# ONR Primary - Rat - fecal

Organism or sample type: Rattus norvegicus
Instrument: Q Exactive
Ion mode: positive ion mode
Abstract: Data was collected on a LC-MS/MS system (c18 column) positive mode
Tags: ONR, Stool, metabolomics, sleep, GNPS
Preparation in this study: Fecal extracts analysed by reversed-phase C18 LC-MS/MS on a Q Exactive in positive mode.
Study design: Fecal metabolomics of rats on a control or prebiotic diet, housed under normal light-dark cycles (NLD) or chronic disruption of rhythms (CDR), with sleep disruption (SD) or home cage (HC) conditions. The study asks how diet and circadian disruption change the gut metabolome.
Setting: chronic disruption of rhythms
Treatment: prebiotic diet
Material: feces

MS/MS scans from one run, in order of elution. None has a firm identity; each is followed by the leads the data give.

dict(SpectrumId="F1", Z="1+", RtSec=104, PrecursorMz=237.1238, mass=[136.076,195.113,178.086,193.170,123.093,167.081,237.126,153.103,137.108,179.090,196.117,219.115,107.072,193.088,191.072,84.960,227.023,55.055,143.838], h=[1000,965,611,455,117,87,58,46,39,39,38,34,33,33,32,30,30,30,29], annotation=["C8H10NO+ (C4H7NO2 lost)","C10H15N2O2+ (C2H2O lost)","C10H12NO2+ (C2H5NO lost)","","C7H11N2+ (C5H6O3 lost)","C8H11N2O2+ (C4H6O lost)","C12H17N2O3+ precursor","C8H13N2O+ (C4H4O2 lost)","","","","","","","","","","",""])
Interpretation: Ion formula probably C12H17N2O3+. This scan alone may not settle the call.
Ranked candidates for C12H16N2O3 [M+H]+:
  Ala-phe, CC(N)C(=O)NC(Cc1ccccc1)C(=O)O, p=19%
  not listed, p=81%

dict(SpectrumId="F2", Z="1+", RtSec=121, PrecursorMz=230.1753, mass=[130.086,144.081,72.081,112.076,84.081,132.102,230.176,192.910,146.097,84.960,70.066,158.097,211.097,55.055,101.923,147.989], h=[1000,512,346,296,246,175,171,135,92,83,63,59,49,46,39,36], annotation=["C6H12NO2+ (C6H12O lost)","","C4H10N+ (C8H14O3 lost)","C6H10NO+ (C6H14O2 lost)","C5H10N+ (C7H14O3 lost)","C6H14NO2+ (C6H10O lost)","C12H24NO3+ precursor","","C10H12N+ (C2H12O3 lost)","","C4H8N+ (C8H16O3 lost)","","","C4H7+ (C8H17NO3 lost)","",""])
Interpretation: Likely formula C12H23NO3 ([M+H]+, ion C12H24NO3+).

dict(SpectrumId="F3", Z="1+", RtSec=124, PrecursorMz=401.2874, mass=[401.288,70.066,225.172,288.204,60.056,112.087,84.081,235.031,270.194,121.081,197.215,189.003,86.097,140.036,116.874], h=[1000,572,156,148,137,126,84,73,72,68,68,67,64,62,62], annotation=["C18H37N6O4+ precursor","C4H8N+","C11H21N4O+ (C7H16N2O3 lost)","C12H26N5O3+ (C6H11NO lost)","","C5H10N3+","C5H10N+","","C12H24N5O2+ (C6H13NO2 lost)","","","","C5H12N+","",""])
Interpretation: [M+H]+ of C18H36N6O4; a weak lead is Arg-Ile-Ile, CCC(C)C(NC(=O)C(NC(=O)C(N)CCCN=C(N)N)C(C)CC)C(=O)O or something close to it. Class: Polypeptides.
Ranked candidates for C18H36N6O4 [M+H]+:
  Arg-Ile-Ile, CCC(C)C(NC(=O)C(NC(=O)C(N)CCCN=C(N)N)C(C)CC)C(=O)O, p=10%
  Arg-Leu-Leu, CC(C)CC(NC(=O)C(CC(C)C)NC(=O)C(N)CCCN=C(N)N)C(=O)O, p=5%
  Arg-Leu-Ile, CCC(C)C(NC(=O)C(CC(C)C)NC(=O)C(N)CCCN=C(N)N)C(=O)O, p=4%
  not listed, p=81%

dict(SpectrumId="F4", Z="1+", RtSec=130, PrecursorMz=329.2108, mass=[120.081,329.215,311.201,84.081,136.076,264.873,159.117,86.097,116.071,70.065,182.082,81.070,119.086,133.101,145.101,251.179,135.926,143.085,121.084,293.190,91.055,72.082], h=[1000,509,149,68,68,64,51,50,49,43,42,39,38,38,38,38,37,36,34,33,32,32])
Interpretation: Mass differences fit H2O to 311.201. Small ions: 159.117 C12H15+, 136.076 C8H10NO+, 120.081 C8H10N+, 84.081 C5H10N+. Commonly read as 120.081 (phenylalanine immonium), though other structures fit. No formula scored well. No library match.

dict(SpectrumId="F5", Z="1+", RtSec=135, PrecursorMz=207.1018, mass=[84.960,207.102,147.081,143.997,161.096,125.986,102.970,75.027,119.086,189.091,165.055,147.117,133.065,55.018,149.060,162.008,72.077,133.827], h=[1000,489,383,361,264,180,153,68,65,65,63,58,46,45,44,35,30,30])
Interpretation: Reads as calcium adduct ion (CaC6H19N2O3+).

dict(SpectrumId="F6", Z="1+", RtSec=136, PrecursorMz=362.2178, mass=[85.029,362.218,113.096,145.050,141.091,95.086,60.082,159.102,165.091,144.102,276.123,132.955,80.993], h=[1000,967,213,209,160,157,152,117,88,48,32,28,23], annotation=["C4H5O2+","C17H32NO7+ precursor","C7H13O+","C6H9O4+","C8H13O2+","C7H11+","C3H10N+","C8H15O3+","C10H13O2+ (C7H19NO5 lost)","C7H14NO2+","","",""])
Interpretation: A weak lead: CAR 10:1;O3, C17H31NO7, [M+H]+.

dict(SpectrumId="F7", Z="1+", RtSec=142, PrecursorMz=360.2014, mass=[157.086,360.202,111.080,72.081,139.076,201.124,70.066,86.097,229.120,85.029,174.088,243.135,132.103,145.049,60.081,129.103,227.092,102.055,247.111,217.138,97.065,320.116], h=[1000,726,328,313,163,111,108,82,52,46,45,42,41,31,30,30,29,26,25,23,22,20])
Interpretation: Ranked ion formulas (unconfirmed): C17H30NO7+ (score 0.72, explains 75%). Assuming C17H30NO7+: assigned ions: 157.086 C8H13O3+, 139.076 C8H11O2+, 111.080 C7H11O+, 85.029 C4H5O2+. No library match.

dict(SpectrumId="F8", Z="1+", RtSec=150, PrecursorMz=276.1263, mass=[240.196,163.076,112.076,135.081,181.086,258.207,140.071,259.100,84.081,222.185,130.086,199.097,93.070,121.065,81.070,107.086,257.129,95.086,153.091,70.066,119.086,121.101,91.054,109.101,79.055,117.070,101.060,69.070], h=[1000,954,832,682,676,671,642,550,476,439,422,345,321,321,240,234,232,232,185,114,112,109,105,97,95,94,91,89], annotation=["","C10H11O2+ (C2H11NO2S lost)","","C9H11O+ (C3H11NO3S lost)","C10H13O3+ (C2H9NOS lost)","","","C12H19O4S+ (NH3 lost)","","","","C10H15O4+ (C2H7NS lost)","C7H9+ (C5H13NO4S lost)","C8H9O+ (C4H13NO3S lost)","C6H9+ (C6H13NO4S lost)","C8H11+ (C4H11NO4S lost)","","C7H11+ (C5H11NO4S lost)","C9H13O2+ (C3H9NO2S lost)","","C9H11+ (C3H11NO4S lost)","C9H13+ (C3H9NO4S lost)","C7H7+ (C5H15NO4S lost)","C8H13+ (C4H9NO4S lost)","C6H7+ (C6H15NO4S lost)","C9H9+ (C3H13NO4S lost)","C5H9O2+ (C7H13NO2S lost)","C5H9+"])
Interpretation: The ion is C12H22NO4S+.

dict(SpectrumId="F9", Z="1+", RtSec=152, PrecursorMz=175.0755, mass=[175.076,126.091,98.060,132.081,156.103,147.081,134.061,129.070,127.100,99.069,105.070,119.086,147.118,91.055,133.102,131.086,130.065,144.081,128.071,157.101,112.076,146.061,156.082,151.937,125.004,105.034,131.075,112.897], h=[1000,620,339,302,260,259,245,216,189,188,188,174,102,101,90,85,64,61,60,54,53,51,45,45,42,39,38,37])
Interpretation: Likely formula C11H10O2 ([M+H]+, ion C11H11O2+).

dict(SpectrumId="F10", Z="1+", RtSec=160, PrecursorMz=316.2241, mass=[216.124,157.134,86.097,138.092,123.044,185.130,72.081,175.076,149.060,70.066,145.101,299.126,203.138,144.102,180.101,52.934,298.834,84.081,150.065,118.050,197.129,81.070,279.204,70.091,187.113], h=[1000,919,844,382,265,240,227,225,123,107,89,72,70,66,65,65,64,62,58,54,52,51,51,50,49], annotation=["C10H18NO4+ (C5H12N2 lost)","C8H17N2O+ (C7H13NO3 lost)","C5H12N+","C8H12NO+ (C7H18N2O3 lost)","C7H7O2+ (C8H23N3O2 lost)","C9H17N2O2+ (C6H13NO2 lost)","C4H10N+","","C9H9O2+ (C6H21N3O2 lost)","C4H8N+","C11H13+ (C4H17N3O4 lost)","","","C7H14NO2+ (C8H16N2O2 lost)","","","","C5H10N+","","C4H8NO3+ (C11H22N2O lost)","C10H17N2O2+ (C5H13NO2 lost)","C6H9+","","","C13H15O+ (C2H15N3O3 lost)"])
Interpretation: Ion formula probably C15H30N3O4+. This scan alone may not settle the call.
Ranked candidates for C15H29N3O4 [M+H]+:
  Ala-Ile-Ile, CCC(C)C(NC(=O)C(NC(=O)C(C)N)C(C)CC)C(=O)O, p=5%
  Ala-Ile-Leu, CCC(C)C(NC(=O)C(C)N)C(=O)NC(CC(C)C)C(=O)O, p=4%
  Ala-Leu-Ile, CCC(C)C(NC(=O)C(CC(C)C)NC(=O)C(C)N)C(=O)O, p=3%
  not listed, p=88%

dict(SpectrumId="F11", Z="1+", RtSec=161, PrecursorMz=287.1138, mass=[287.114,243.088,244.109,172.087,173.108,216.078,223.028,200.082,241.038,216.113,198.103,269.103,229.075,189.102,205.017,247.087,190.098,270.087], h=[1000,265,107,107,85,49,45,33,33,31,21,21,20,19,7,7,7,6], annotation=["C14H15N4O3+ precursor","C12H11N4O2+ (C2H4O lost)","C13H14N3O2+ (HNCO lost)","C10H10N3+ (C4H5NO3 lost)","C11H13N2+ (C3H2N2O3 lost)","C11H10N3O2+ (C3H5NO lost)","","C11H10N3O+ (C3H5NO2 lost)","","C12H14N3O+ (C2HNO2 lost)","C12H12N3+ (C2H3NO3 lost)","C14H13N4O2+ (H2O lost)","","C11H13N2O+ (C3H2N2O2 lost)","","","",""])
Interpretation: Tentatively 10-(2-hydroxyethyl)-7,8-dimethylbenzo[g]pteridine-2,4-dione, Cc1cc2nc3c(=O)[nH]c(=O)nc-3n(CCO)c2cc1C (C14H14N4O3, [M+H]+). Class: Pteridines and derivatives.
Ranked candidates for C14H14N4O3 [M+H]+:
  10-(2-hydroxyethyl)-7,8-dimethylbenzo[g]pteridine-2,4-dione, Cc1cc2nc3c(=O)[nH]c(=O)nc-3n(CCO)c2cc1C, p=66%
  not listed, p=34%

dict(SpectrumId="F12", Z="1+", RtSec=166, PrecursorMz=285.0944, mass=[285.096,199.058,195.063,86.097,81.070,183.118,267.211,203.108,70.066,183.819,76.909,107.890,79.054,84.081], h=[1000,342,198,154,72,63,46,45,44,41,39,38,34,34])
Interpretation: Small ions: 84.081 C5H10N+, 81.070 C6H9+, 79.054 C6H7+, 70.066 C4H8N+. No formula scored well. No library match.

dict(SpectrumId="F13", Z="1+", RtSec=171, PrecursorMz=472.2812, mass=[206.118,72.081,472.283,236.129,86.097,137.060,143.119,107.049,236.149,207.121,250.144,280.084,216.005,225.125,70.087,80.897], h=[1000,837,733,537,229,108,87,76,71,62,59,51,51,48,44,43], annotation=["C12H16NO2+","C4H10N+","C26H38N3O5+ precursor","C13H18NO3+","C5H12N+","C8H9O2+","C7H15N2O+","C7H7O+","C10H22NO5+","","C14H20NO3+","","","C11H17N2O3+","",""])
Interpretation: Ion formula probably C26H38N3O5+.
Ranked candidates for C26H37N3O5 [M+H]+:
  COc1cc(CCC(=O)NCCCCNCCCNC(=O)CCc2ccc(O)cc2)ccc1O (in silico), p=11%
  not listed, p=89%

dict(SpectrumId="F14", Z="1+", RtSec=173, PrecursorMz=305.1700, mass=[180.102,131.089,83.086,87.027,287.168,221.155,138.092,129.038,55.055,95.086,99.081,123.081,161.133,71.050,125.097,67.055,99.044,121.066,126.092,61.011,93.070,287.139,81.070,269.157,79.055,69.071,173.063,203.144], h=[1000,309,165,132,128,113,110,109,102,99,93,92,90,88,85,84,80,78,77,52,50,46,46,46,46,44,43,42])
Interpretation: Small ions: 138.092 C8H12NO+, 126.092 C7H12NO+, 125.097 C8H13O+, 123.081 C8H11O+, 99.081 C6H11O+, 99.044 C5H7O2+, 95.086 C7H11+, 93.070 C7H9+, 83.086 C6H11+, 71.050 C4H7O+, 67.055 C5H7+. No formula scored well. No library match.

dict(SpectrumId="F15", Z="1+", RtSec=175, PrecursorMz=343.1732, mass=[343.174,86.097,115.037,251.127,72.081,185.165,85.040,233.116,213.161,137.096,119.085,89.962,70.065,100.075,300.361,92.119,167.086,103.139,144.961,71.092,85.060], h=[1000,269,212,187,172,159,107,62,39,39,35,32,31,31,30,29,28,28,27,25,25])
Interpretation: Small ions: 86.097 C5H12N+, 85.040 C3H5N2O+, 72.081 C4H10N+, 70.065 C4H8N+. Commonly read as 86.097 (leucine or isoleucine immonium), though other structures fit. No formula scored well. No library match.

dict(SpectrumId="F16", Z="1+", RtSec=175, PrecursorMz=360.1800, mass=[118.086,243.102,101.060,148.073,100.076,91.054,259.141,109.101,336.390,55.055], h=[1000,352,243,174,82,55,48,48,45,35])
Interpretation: Ranked ion formulas (unconfirmed): C20H26NO5+ (score 0.67, explains 90%). Assuming C20H26NO5+: assigned ions: 243.102 C15H15O3+, 118.086 C5H12NO2+, 109.101 C8H13+, 101.060 C5H9O2+, 100.076 C5H10NO+, 91.054 C7H7+. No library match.

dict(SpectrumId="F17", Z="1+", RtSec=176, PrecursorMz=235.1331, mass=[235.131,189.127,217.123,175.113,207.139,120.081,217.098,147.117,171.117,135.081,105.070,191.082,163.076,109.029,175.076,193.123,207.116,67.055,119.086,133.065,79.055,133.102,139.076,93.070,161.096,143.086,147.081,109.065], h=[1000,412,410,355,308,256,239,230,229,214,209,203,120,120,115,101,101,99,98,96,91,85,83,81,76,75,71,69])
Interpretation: Mass differences fit H2O to 217.123, CO to 207.139, CH2O2 to 189.127, C2H4O2 to 175.113. Small ions: 171.117 C13H15+, 147.117 C11H15+, 143.086 C11H11+, 135.081 C9H11O+, 133.102 C10H13+, 119.086 C9H11+, 109.065 C7H9O+, 109.029 C6H5O2+, 105.070 C8H9+, 93.070 C7H9+, 79.055 C6H7+, 67.055 C5H7+. No formula scored well. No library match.

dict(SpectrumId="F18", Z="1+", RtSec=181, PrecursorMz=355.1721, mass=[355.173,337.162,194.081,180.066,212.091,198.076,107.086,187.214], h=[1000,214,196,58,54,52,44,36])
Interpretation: Mass differences fit H2O to 337.162. Small ions: 107.086 C8H11+. Ranked ion formulas (unconfirmed): C13H27N2O9+ (score 0.15, explains 79%). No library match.

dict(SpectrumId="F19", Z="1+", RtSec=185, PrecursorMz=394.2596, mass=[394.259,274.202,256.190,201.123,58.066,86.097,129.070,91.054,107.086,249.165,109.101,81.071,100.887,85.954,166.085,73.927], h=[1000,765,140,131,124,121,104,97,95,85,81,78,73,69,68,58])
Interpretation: Ranked ion formulas (unconfirmed): C22H36NO5+ (score 0.65, explains 67%). Assuming C22H36NO5+: main product ions: 274.202 C14H28NO4+, 256.190 C14H26NO3+, 249.165 C19H21+, 129.070 C10H9+, 109.101 C8H13+, 107.086 C8H11+, 91.054 C7H7+, 86.097 C5H12N+, 81.071 C6H9+, 58.066 C3H8N+. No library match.
